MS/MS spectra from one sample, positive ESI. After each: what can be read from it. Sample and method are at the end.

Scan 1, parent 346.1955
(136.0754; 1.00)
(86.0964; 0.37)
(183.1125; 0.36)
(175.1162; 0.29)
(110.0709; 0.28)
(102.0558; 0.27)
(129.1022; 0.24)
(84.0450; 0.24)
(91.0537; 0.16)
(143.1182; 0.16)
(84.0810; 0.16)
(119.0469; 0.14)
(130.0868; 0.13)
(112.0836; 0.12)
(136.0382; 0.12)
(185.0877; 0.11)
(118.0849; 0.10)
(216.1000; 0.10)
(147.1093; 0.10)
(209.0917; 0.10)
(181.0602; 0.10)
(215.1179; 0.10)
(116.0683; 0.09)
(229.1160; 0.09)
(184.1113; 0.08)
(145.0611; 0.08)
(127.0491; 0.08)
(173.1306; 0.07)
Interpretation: Likely formula C15H27N3O6 ([M+H]+, ion C15H28N3O6+). A better scan would help confirm this. Confidence 0.76. It comes off at 158 s.
Ranked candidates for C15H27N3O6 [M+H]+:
Glu-Val-Val, CC(C)C(NC(=O)C(NC(=O)C(N)CCC(=O)O)C(C)C)C(=O)O 26%
other 74%
Assigned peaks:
84.0450: C4H6NO+
84.0810: C5H10N+
86.0964: C5H12N+
91.0537: C7H7+
102.0558: C4H8NO2+
110.0709: C5H8N3+
118.0849: C5H12NO2+
127.0491: C5H7N2O2+
129.1022: C6H13N2O+
130.0868: C6H12NO2+
136.0382: C7H6NO2+
136.0754: C8H10NO+
143.1182: C7H15N2O+
145.0611: C5H9N2O3+
173.1306: C13H17+
181.0602: C8H9N2O3+
183.1125: C9H15N2O2+
184.1113: C13H14N+
215.1179: C13H15N2O+
229.1160: C10H17N2O4+

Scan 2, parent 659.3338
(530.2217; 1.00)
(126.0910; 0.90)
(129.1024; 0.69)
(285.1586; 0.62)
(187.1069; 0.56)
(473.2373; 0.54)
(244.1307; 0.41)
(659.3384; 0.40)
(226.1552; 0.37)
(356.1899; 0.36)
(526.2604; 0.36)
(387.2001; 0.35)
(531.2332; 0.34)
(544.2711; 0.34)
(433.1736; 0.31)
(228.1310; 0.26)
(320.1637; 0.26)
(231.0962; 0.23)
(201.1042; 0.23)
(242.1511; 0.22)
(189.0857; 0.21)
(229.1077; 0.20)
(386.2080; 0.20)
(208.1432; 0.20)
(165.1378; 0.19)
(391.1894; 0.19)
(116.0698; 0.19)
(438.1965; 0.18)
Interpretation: Ion formula probably C27H47N8O11+. The call may need more than this one scan. Confidence 0.71. It comes off at 151 s.
Assigned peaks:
116.0698: C5H10NO2+
126.0910: C7H12NO+
129.1024: C6H13N2O+
165.1378: C10H17N2+
208.1432: C11H18N3O+
226.1552: C11H20N3O2+
228.1310: C5H18N5O5+
531.2332: C22H35N4O11+
659.3384: C27H47N8O11+ precursor

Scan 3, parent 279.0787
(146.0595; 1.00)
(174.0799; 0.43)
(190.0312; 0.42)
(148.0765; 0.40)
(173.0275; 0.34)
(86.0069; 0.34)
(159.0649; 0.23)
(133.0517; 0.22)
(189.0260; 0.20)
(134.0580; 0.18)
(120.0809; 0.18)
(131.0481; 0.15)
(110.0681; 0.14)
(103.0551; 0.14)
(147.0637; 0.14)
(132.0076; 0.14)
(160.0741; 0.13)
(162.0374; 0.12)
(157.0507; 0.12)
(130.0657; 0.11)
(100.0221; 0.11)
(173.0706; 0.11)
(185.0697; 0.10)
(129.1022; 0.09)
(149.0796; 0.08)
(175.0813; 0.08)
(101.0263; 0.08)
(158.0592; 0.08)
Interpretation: [M+H]+ of C13H14N2O3S, probably O=C(O)C1CSC(Cc2c[nH]c3ccc(O)cc23)N1. Class: Carboxylic acids and derivatives. Confidence 0.73. It comes off at 158 s.
Ranked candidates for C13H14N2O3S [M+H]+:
O=C(O)C1CSC(Cc2c[nH]c3ccc(O)cc23)N1 73%
other 27%
Assigned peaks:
86.0069: C3H4NS+
100.0221: C4H6NS+
103.0551: C8H7+
120.0809: C8H10N+
130.0657: C9H8N+ indolylmethyl (quinolinium)
131.0481: C9H7O+
134.0580: C8H8NO+
146.0595: C9H8NO+
148.0765: C9H10NO+
158.0592: C10H8NO+
160.0741: C10H10NO+
162.0374: C9H8NS+
173.0275: C7H9O3S+
173.0706: C10H9N2O+
185.0697: C11H9N2O+
190.0312: C10H8NOS+

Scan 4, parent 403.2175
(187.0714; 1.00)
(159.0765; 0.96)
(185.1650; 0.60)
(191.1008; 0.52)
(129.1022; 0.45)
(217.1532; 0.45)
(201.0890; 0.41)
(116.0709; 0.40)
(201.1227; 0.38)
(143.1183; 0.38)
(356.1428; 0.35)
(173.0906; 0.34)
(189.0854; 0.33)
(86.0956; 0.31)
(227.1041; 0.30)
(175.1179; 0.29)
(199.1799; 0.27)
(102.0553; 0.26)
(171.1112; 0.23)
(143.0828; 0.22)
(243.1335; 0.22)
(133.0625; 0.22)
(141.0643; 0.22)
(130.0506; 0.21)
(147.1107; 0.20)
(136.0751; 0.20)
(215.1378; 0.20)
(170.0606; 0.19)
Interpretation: Ion formula probably C17H31N4O7+. The call may need more than this one scan. Confidence 0.63. It comes off at 154 s.
Assigned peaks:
86.0956: C5H12N+
102.0553: C4H8NO2+
116.0709: C5H10NO2+
129.1022: C6H13N2O+
130.0506: C5H8NO3+
136.0751: C8H10NO+
141.0643: C6H9N2O2+
143.0828: C6H11N2O2+
143.1183: C7H15N2O+
147.1107: C6H15N2O2+
159.0765: C6H11N2O3+
170.0606: C11H8NO+
171.1112: C8H15N2O2+
173.0906: C7H13N2O3+
175.1179: C6H15N4O2+
185.1650: C10H21N2O+
187.0714: C7H11N2O4+
189.0854: C7H13N2O4+
191.1008: C7H15N2O4+
199.1799: C11H23N2O+
201.1227: C9H17N2O3+
215.1378: C10H19N2O3+
217.1532: C10H21N2O3+
243.1335: C11H19N2O4+

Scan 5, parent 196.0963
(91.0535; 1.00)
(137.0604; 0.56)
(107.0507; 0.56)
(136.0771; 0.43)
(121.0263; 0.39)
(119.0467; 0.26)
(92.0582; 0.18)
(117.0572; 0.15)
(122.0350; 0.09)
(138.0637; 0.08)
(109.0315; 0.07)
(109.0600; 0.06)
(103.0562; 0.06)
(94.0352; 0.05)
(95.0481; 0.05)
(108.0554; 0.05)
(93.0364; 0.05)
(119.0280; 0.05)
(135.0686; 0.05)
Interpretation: Tentatively Tyrosine methyl ester, COC(=O)C(N)Cc1ccc(O)cc1 (C10H13NO3, [M+H]+). Class: Carboxylic acids and derivatives. Confidence 0.51. It comes off at 99 s.
Ranked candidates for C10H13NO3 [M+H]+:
Tyrosine methyl ester, COC(=O)C(N)Cc1ccc(O)cc1 51%
other 49%
Assigned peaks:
91.0535: C7H7+
95.0481: C6H7O+
107.0507: C7H7O+
121.0263: C7H5O2+
136.0771: C8H10NO+
137.0604: C8H9O2+

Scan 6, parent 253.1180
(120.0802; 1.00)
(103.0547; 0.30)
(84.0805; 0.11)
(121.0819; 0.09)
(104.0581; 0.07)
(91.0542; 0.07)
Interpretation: [M+H]+ of C12H16N2O4; probably H-Phe-Ser-OH, NC(Cc1ccccc1)C(=O)NC(CO)C(=O)O or a near isomer. Class: Carboxylic acids and derivatives. Confidence 0.72. It comes off at 100 s.
Ranked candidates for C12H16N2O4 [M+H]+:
H-Phe-Ser-OH, NC(Cc1ccccc1)C(=O)NC(CO)C(=O)O 72%
other 28%
Assigned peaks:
84.0805: C5H10N+
91.0542: C7H7+
103.0547: C8H7+
120.0802: C8H10N+

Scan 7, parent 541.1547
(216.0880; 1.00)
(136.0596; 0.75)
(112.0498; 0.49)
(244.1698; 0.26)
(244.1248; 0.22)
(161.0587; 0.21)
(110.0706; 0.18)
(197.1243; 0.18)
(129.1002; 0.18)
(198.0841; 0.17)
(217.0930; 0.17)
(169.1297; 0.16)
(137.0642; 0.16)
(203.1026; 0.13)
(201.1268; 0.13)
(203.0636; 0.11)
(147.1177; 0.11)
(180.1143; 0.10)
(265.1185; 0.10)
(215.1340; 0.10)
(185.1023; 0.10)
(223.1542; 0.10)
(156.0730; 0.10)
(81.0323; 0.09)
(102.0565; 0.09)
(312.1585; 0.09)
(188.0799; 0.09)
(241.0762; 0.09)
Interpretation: Ion formula probably C19H26N8O9P+. Confidence 0.65. It comes off at 142 s.
Ranked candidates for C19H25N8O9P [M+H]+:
dCpdA, N=c1ccn(C2CC(OP(=O)(O)OCC3OC(n4cnc5c(N)ncnc54)CC3O)C(CO)O2)c(O)n1 39%
dApdC, Nc1ccn(C2CC(O)C(COP(=O)(O)OC3CC(n4cnc5c(N)ncnc54)OC3CO)O2)c(=O)n1 7%
Nc1ccn(C2CC(O)C(COP(=O)(O)OCC3OC(n4cnc5c(N)ncnc54)CC3O)O2)c(=O)n1 4%
other 50%
Assigned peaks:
81.0323: C5H5O+
102.0565: C4H8NO2+
110.0706: C5H8N3+
112.0498: C4H6N3O+
136.0596: C4H10NO4+
147.1177: C11H15+

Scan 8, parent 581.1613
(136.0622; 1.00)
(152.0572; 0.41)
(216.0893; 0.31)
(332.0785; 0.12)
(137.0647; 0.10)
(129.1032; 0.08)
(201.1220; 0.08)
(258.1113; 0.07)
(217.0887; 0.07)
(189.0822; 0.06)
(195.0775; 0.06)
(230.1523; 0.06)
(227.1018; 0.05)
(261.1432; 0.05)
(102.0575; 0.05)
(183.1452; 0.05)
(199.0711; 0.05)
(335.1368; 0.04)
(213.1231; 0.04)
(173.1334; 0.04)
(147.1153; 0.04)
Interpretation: Ion formula probably C20H26N10O9P+. Class: Purine nucleotides. Confidence 0.59. It comes off at 141 s.
Ranked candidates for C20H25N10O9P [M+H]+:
Nc1nc2c(ncn2C2CC(O)C(COP(=O)(O)OC3CC(n4cnc5c(N)ncnc54)OC3CO)O2)c(=O)[nH]1 23%
Nc1nc2c(ncn2C2CC(OP(=O)(O)OCC3OC(n4cnc5c(N)ncnc54)CC3O)C(CO)O2)c(=O)[nH]1 16%
Nc1nc2c(ncn2C2OC(CO)CC2OP(=O)(O)OCC2CC(O)C(n3cnc4c(N)ncnc43)O2)c(=O)[nH]1 5%
Nc1nc2c(ncn2C2OC(CO)CC2OP(=O)(O)OCC2OC(n3cnc4c(N)ncnc43)CC2O)c(=O)[nH]1 4%
other 52%
Assigned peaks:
129.1032: C6H13N2O+
147.1153: C11H15+

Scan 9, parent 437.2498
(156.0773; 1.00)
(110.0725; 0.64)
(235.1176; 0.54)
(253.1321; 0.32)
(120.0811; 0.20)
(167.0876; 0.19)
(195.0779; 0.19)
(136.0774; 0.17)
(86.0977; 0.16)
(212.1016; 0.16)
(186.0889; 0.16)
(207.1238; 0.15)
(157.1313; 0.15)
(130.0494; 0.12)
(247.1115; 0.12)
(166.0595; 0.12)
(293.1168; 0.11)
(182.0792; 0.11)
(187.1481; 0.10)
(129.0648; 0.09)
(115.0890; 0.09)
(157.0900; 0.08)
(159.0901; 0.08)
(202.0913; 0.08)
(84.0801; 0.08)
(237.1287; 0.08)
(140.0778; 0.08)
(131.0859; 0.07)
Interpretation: Ion formula probably C20H33N6O5+. Confidence 0.56. It comes off at 112 s.
Assigned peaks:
84.0801: C5H10N+
86.0977: C5H12N+
120.0811: C8H10N+
129.0648: C5H9N2O2+
130.0494: C5H8NO3+
131.0859: C10H11+
156.0773: C6H10N3O2+
159.0901: C10H11N2+
187.1481: C14H19+
202.0913: C6H12N5O3+
212.1016: C9H14N3O3+
235.1176: C11H15N4O2+
253.1321: C11H17N4O3+

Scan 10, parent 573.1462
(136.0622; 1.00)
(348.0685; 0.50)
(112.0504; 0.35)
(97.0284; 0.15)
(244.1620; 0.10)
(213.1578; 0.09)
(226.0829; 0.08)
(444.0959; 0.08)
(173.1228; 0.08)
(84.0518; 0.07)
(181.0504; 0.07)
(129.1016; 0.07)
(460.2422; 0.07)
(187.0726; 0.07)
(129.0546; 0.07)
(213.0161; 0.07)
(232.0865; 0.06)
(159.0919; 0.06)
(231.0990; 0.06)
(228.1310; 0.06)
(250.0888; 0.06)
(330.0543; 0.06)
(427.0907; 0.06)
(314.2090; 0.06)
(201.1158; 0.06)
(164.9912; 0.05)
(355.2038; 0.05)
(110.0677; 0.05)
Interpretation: Tentatively Nc1ccn(C2OC(CO)C(O)C2OP(=O)(O)OCC2OC(n3cnc4c(N)ncnc43)C(O)C2O)c(=O)n1 or a related isomer (C19H25N8O11P, [M+H]+). Confidence 0.51. It comes off at 111 s.
Ranked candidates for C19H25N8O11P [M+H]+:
CpA, Nc1ccn(C2OC(CO)C(OP(=O)(O)OCC3OC(n4cnc5c(N)ncnc54)C(O)C3O)C2O)c(=O)n1 20%
Nc1ccn(C2OC(CO)C(O)C2OP(=O)(O)OCC2OC(n3cnc4c(N)ncnc43)C(O)C2O)c(=O)n1 16%
Nc1ccn(C2OC(COP(=O)(O)OC3C(CO)OC(n4cnc5c(N)ncnc54)C3O)C(O)C2O)c(=O)n1 15%
Nc1ccn(C2OC(COP(=O)(O)OC3C(O)C(CO)OC3n3cnc4c(N)ncnc43)C(O)C2O)c(=O)n1 10%
other 39%
Assigned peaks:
97.0284: C5H5O2+
129.0546: C6H9O3+
129.1016: C6H13N2O+
314.2090: C16H24N7+

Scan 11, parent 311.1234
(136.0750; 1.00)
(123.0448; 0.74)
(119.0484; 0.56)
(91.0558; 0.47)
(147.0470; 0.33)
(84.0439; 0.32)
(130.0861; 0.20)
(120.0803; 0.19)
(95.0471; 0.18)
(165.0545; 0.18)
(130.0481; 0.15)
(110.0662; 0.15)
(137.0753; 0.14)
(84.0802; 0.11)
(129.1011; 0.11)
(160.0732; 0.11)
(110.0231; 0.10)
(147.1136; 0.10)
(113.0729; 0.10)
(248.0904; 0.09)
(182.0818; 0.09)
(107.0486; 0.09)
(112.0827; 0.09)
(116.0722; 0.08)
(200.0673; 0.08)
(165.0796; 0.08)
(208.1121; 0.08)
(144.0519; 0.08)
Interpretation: [M+H]+ of C14H18N2O6, probably Glutamyltyrosine, NC(CCC(=O)NC(Cc1ccc(O)cc1)C(=O)O)C(=O)O. Class: Carboxylic acids and derivatives. Confidence 0.89. It comes off at 69 s.
Ranked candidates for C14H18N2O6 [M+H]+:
Glutamyltyrosine, NC(CCC(=O)NC(Cc1ccc(O)cc1)C(=O)O)C(=O)O 89%
other 11%
Assigned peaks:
84.0439: C4H6NO+
84.0802: C5H10N+
91.0558: C7H7+ benzyl/tropylium
95.0471: C6H7O+
107.0486: C7H7O+ hydroxybenzyl
110.0231: C5H4NO2+
116.0722: C5H10NO2+
119.0484: C8H7O+
120.0803: C8H10N+ phenylalanine immonium
123.0448: C7H7O2+
129.1011: C6H13N2O+
130.0481: C5H8NO3+
130.0861: C6H12NO2+
136.0750: C8H10NO+ tyrosine immonium
147.1136: C6H15N2O2+
165.0545: C9H9O3+
182.0818: C9H12NO3+
248.0904: C13H14NO4+

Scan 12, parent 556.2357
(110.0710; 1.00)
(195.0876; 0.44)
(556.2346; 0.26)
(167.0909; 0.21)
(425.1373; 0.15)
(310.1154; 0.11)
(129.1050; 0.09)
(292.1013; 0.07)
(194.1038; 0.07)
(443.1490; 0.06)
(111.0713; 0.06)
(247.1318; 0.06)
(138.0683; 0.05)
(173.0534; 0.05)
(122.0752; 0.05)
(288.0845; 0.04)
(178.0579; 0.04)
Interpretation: Likely formula C22H33N7O10 ([M+H]+, ion C22H34N7O10+). Class: Polypeptides. Confidence 0.90. It comes off at 99 s.
Ranked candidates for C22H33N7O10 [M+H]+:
CC(C)CC(NC(=O)C(CC(=O)O)NC(=O)C(CC(=O)O)NC(=O)CNC(=O)C(N)Cc1cnc[nH]1)C(=O)O (in silico) 8%
CCC(C)C(NC(=O)C(CC(=O)O)NC(=O)C(CC(=O)O)NC(=O)CNC(=O)C(N)Cc1cnc[nH]1)C(=O)O (in silico) 6%
other 86%
Assigned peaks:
110.0710: C5H8N3+
425.1373: C16H21N6O8+
443.1490: C16H23N6O9+
556.2346: C22H34N7O10+ precursor

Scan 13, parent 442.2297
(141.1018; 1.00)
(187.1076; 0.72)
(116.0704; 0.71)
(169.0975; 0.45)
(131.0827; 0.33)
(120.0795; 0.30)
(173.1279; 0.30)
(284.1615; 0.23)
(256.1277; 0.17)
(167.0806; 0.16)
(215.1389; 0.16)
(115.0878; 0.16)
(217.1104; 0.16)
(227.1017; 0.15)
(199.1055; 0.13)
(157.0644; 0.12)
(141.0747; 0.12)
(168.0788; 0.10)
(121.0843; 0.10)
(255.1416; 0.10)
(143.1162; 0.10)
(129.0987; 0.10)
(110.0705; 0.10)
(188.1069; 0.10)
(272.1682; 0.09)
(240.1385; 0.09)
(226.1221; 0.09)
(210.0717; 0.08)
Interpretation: Likely formula C19H31N5O7 ([M+H]+, ion C19H32N5O7+). Class: Polypeptides. Confidence 0.89. It comes off at 124 s.
Ranked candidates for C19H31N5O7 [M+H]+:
CC(N)C(=O)NC(CO)C(=O)N1CCCC1C(=O)NC(C)C(=O)N1CCCC1C(=O)O (in silico) 11%
CC(NC(=O)C1CCCN1C(=O)C(C)NC(=O)C(N)CO)C(=O)N1CCCC1C(=O)O (in silico) 6%
other 83%
Assigned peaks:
110.0705: C5H8N3+
115.0878: C5H11N2O+
116.0704: C5H10NO2+
120.0795: C8H10N+
131.0827: C5H11N2O2+
141.1018: C7H13N2O+
157.0644: C11H9O+
167.0806: C8H11N2O2+
168.0788: C12H10N+
169.0975: C8H13N2O2+
173.1279: C8H17N2O2+
187.1076: C8H15N2O3+
188.1069: C12H14NO+
210.0717: C5H12N3O6+
215.1389: C10H19N2O3+
226.1221: C15H16NO+
227.1017: C10H15N2O4+
240.1385: C16H18NO+
255.1416: C10H23O7+
272.1682: C11H22N5O3+

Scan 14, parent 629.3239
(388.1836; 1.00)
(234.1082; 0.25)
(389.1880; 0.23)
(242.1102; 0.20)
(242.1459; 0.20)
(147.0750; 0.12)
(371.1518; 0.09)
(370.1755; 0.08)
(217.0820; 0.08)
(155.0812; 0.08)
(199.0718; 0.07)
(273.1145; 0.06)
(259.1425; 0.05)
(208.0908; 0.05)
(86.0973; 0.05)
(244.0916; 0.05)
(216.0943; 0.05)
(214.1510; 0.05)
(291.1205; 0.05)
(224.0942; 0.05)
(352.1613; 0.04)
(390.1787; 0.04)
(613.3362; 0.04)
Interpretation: Likely formula C26H44N8O10 ([M+H]+, ion C26H45N8O10+). A better scan would help confirm this. Confidence 0.72. It comes off at 124 s.
Assigned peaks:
86.0973: C5H12N+
155.0812: C7H11N2O2+
224.0942: C12H10N5+
242.1102: C5H16N5O6+
242.1459: C6H20N5O5+

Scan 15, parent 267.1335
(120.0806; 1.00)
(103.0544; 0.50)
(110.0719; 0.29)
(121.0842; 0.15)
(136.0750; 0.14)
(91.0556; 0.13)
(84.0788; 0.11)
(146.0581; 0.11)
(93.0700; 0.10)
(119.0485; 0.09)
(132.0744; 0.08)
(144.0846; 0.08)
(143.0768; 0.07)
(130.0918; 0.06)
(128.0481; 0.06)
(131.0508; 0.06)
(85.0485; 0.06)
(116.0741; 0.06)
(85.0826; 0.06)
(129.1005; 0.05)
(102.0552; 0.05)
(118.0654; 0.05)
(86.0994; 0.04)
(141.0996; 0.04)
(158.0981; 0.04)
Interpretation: Likely formula C13H18N2O4 ([M+H]+, ion C13H19N2O4+). Class: Carboxylic acids and derivatives. Confidence 0.80. It comes off at 125 s.
Assigned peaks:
84.0788: C5H10N+
91.0556: C7H7+
93.0700: C7H9+
102.0552: C4H8NO2+
103.0544: C8H7+
118.0654: C8H8N+
119.0485: C8H7O+
120.0806: C8H10N+
128.0481: C9H6N+
129.1005: C6H13N2O+
131.0508: C9H7O+
136.0750: C8H10NO+
146.0581: C9H8NO+

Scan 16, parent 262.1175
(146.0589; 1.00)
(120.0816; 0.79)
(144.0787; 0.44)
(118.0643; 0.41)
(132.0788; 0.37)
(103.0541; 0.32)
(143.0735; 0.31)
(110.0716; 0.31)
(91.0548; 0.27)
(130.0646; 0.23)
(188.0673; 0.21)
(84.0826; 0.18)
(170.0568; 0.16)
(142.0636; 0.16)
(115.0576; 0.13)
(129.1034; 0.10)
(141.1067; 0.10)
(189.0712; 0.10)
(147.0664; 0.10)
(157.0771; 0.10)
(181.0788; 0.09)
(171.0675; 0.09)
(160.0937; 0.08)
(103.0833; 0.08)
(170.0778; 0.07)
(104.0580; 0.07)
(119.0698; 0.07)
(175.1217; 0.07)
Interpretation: Tentatively Glycyl-tryptophan, NCC(=O)NC(Cc1c[nH]c2ccccc12)C(=O)O or a related isomer (C13H15N3O3, [M+H]+). Class: Carboxylic acids and derivatives. Confidence 0.65. It comes off at 170 s.
Ranked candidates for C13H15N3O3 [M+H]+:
Glycyl-tryptophan, NCC(=O)NC(Cc1c[nH]c2ccccc12)C(=O)O 65%
other 35%
Assigned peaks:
84.0826: C5H10N+
91.0548: C7H7+
103.0541: C8H7+
110.0716: C5H8N3+
118.0643: C8H8N+
120.0816: C8H10N+
130.0646: C9H8N+
132.0788: C9H10N+
142.0636: C10H8N+
146.0589: C9H8NO+
157.0771: C10H9N2+
170.0568: C6H8N3O3+
175.1217: C11H15N2+

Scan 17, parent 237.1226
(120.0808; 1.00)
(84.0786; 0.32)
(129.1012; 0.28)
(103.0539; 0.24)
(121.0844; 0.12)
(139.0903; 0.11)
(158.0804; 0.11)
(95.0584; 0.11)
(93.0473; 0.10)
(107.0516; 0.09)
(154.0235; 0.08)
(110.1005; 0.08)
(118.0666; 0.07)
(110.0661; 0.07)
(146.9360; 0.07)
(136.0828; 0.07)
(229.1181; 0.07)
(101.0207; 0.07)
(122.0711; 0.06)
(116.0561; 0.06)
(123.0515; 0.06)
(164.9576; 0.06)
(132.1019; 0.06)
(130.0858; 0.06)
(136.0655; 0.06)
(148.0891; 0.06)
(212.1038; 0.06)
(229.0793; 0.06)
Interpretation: Likely formula C12H16N2O3 ([M+H]+, ion C12H17N2O3+). Confidence 0.75. It comes off at 73 s.
Assigned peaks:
95.0584: C5H7N2+
103.0539: C8H7+
118.0666: C8H8N+
120.0808: C8H10N+
129.1012: C6H13N2O+
130.0858: C6H12NO2+
132.1019: C6H14NO2+
158.0804: C7H12NO3+

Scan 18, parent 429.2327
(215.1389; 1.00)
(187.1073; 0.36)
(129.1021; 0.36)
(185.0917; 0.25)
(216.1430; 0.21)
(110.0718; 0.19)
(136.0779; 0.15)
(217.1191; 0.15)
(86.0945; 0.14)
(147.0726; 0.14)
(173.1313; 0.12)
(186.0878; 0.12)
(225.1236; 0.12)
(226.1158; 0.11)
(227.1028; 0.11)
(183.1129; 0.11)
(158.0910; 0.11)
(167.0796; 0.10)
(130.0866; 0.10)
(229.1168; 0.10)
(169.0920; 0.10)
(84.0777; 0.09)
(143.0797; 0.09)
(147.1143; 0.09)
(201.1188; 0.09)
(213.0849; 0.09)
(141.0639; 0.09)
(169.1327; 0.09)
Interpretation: Likely formula C19H32N4O7 ([M+H]+, ion C19H33N4O7+). A better scan would help confirm this. Confidence 0.86. It comes off at 161 s.
Ranked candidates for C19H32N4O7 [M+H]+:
CC(C)C(N)C(=O)NC(CC(=O)O)C(=O)N1CCCC1C(=O)NC(C(=O)O)C(C)C (in silico) 11%
other 89%
Assigned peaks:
86.0945: C5H12N+
110.0718: C5H8N3+
129.1021: C6H13N2O+
130.0866: C6H12NO2+
141.0639: C6H9N2O2+
143.0797: C6H11N2O2+
147.1143: C6H15N2O2+
158.0910: C6H12N3O2+
167.0796: C8H11N2O2+
169.1327: C9H17N2O+
173.1313: C13H17+
183.1129: C9H15N2O2+
185.0917: C8H13N2O3+
186.0878: C7H12N3O3+
187.1073: C8H15N2O3+
215.1389: C10H19N2O3+
217.1191: C9H17N2O4+
225.1236: C11H17N2O3+
227.1028: C10H15N2O4+
229.1168: C10H17N2O4+

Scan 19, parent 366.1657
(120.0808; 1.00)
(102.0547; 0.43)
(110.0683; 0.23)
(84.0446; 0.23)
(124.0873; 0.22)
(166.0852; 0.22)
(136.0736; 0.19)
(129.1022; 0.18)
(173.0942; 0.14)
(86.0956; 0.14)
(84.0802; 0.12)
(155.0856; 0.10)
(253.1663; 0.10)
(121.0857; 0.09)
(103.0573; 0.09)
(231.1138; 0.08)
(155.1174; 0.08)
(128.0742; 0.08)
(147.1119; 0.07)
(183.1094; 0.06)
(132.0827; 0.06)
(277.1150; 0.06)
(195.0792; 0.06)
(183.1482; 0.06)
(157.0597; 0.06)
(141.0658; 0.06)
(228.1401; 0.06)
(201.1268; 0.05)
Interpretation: Tentatively Glu-Ala-Phe, CC(NC(=O)C(N)CCC(=O)O)C(=O)NC(Cc1ccccc1)C(=O)O or a related isomer (C17H23N3O6, [M+H]+). Confidence 0.51. It comes off at 169 s.
Ranked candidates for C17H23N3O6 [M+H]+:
Ala-Glu-Phe, CC(N)C(=O)NC(CCC(=O)O)C(=O)NC(Cc1ccccc1)C(=O)O 10%
Glu-Ala-Phe, CC(NC(=O)C(N)CCC(=O)O)C(=O)NC(Cc1ccccc1)C(=O)O 10%
Glu-Phe-Ala, CC(NC(=O)C(Cc1ccccc1)NC(=O)C(N)CCC(=O)O)C(=O)O 4%
other 76%
Assigned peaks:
84.0446: C4H6NO+
84.0802: C5H10N+
86.0956: C5H12N+
102.0547: C4H8NO2+
120.0808: C8H10N+
124.0873: C6H10N3+
129.1022: C6H13N2O+
141.0658: C6H9N2O2+
147.1119: C6H15N2O2+
155.0856: C12H11+
155.1174: C8H15N2O+
157.0597: C6H9N2O3+
166.0852: C9H12NO2+
183.1482: C10H19N2O+
195.0792: C14H11O+
201.1268: C14H17O+
228.1401: C15H18NO+
231.1138: C13H15N2O2+
277.1150: C14H17N2O4+

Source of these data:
Sample origin: Mus musculus
MS platform: maXis
Preparation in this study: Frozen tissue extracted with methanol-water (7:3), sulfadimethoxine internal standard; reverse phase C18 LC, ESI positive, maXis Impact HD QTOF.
Material: duodenum
Method: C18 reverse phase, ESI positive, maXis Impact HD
Health: healthy
Background: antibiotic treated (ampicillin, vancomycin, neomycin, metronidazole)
Extract: methanol-water (7:3)
Treatment: gavage of Tyrosocholic acid
Dataset: Antibiotic Mice All Tissue
Keywords: Antibiotics, Bile Acids, Mice tissue
